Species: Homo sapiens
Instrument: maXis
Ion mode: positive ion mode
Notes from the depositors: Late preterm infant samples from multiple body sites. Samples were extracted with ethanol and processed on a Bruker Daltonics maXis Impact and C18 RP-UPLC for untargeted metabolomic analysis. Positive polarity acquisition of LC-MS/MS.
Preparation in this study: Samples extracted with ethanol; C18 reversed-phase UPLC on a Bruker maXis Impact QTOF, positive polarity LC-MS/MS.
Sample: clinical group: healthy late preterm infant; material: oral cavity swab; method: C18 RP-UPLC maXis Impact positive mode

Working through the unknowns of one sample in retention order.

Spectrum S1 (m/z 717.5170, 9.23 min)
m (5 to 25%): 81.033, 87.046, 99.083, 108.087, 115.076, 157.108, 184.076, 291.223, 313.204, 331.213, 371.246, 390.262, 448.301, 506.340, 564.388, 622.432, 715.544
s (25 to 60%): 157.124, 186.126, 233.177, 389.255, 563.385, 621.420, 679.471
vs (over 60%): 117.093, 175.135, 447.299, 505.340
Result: Small ions: 117.093 C6H13O2+, 87.046 C4H7O2+.

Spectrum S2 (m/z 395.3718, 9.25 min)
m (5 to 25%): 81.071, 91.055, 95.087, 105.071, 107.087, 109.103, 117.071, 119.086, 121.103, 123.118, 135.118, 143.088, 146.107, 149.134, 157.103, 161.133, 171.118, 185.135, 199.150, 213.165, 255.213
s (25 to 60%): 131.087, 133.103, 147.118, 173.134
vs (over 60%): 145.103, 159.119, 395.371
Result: Tentative composition C29H47+. This scan alone may not settle the call. Confidence 0.84.
Chance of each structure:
- Ikshusterol, CCC(CCC(C)C1CCC2C3C(O)C=C4CC(O)CCC4(C)C3CCC12C)C(C)C as [M+H-2H2O]+, p=0.13
- Stigmast-4-ene-3,6-diol, CCC(CCC(C)C1CCC2C3CC(O)C4=CC(O)CCC4(C)C3CCC12C)C(C)C as [M+H-2H2O]+, p=0.03
- CCC(CCC(C)C1CCC2C3C=CC4=CC=CCC4(C)C3CCC12C)C(C)C as [M+H]+, p=0.03
- not listed, p=0.81

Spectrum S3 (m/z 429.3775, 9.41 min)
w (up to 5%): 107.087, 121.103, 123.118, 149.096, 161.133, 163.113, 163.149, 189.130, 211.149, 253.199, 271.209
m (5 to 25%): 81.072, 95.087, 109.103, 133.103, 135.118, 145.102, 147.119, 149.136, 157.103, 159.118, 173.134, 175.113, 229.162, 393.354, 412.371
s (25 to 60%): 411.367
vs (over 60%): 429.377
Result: Mass differences fit H2O to 411.367, 2 H2O to 393.354. Assigned ions: 411.367 C29H47O+, 175.113 C12H15O+, 159.118 C12H15+. [M+H]+ of C29H48O2; a weak lead is CCC(CCC(C)C1CCC2C3C(=O)C=C4CC(O)CCC4(C)C3CCC12C)C(C)C or something close to it. Likely class: Steroids and steroid derivatives. Confidence 0.51.
Chance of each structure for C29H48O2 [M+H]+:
- CCC(CCC(C)C1CCC2C3C(=O)C=C4CC(O)CCC4(C)C3CCC12C)C(C)C, p=0.24
- 6alpha-hydroxystigmast-4-en-3-one, CCC(CCC(C)C1CCC2C3CC(O)C4=CC(=O)CCC4(C)C3CCC12C)C(C)C, p=0.10
- CCC(CCC(C)C1CCC2C3C(C=O)=C4CC(O)CCC4(C)C3CCC12C)C(C)C, p=0.05
- not listed, p=0.61

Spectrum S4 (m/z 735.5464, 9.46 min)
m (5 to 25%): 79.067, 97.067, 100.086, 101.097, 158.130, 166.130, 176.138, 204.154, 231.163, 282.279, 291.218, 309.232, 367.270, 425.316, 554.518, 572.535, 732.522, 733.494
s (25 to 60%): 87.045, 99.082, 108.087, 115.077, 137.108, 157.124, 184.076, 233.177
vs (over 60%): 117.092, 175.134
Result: Tentative composition C42H76N2O6P+. This scan alone may not settle the call. Confidence 0.84.

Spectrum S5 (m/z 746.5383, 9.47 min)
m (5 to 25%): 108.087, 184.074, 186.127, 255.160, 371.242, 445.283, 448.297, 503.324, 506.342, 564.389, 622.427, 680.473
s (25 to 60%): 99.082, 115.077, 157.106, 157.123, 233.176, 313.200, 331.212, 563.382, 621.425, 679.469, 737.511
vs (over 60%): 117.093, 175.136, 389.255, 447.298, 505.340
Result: Small ions: 115.077 C6H11O2+, 99.082 C6H11O+. Ranked ion formulas (unconfirmed): C40H76NO11+, score 0.15.

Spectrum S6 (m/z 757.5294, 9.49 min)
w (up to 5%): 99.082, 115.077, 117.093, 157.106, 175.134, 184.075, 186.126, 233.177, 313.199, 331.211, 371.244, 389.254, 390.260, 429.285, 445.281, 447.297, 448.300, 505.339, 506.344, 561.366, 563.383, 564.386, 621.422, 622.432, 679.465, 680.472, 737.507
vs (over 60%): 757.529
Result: Tentative composition C42H75N2NaO6P+. This ion alone may not settle the call. Confidence 0.85.

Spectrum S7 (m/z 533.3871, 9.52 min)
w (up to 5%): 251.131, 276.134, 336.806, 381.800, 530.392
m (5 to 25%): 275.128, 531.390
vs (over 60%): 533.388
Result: Tentative composition C30H54NaO6+. This ion alone may not settle the call.

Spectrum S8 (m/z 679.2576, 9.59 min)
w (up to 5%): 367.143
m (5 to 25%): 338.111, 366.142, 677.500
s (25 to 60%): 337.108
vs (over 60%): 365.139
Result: Ranked ion formulas (unconfirmed): C33H43O15+, score 0.35.
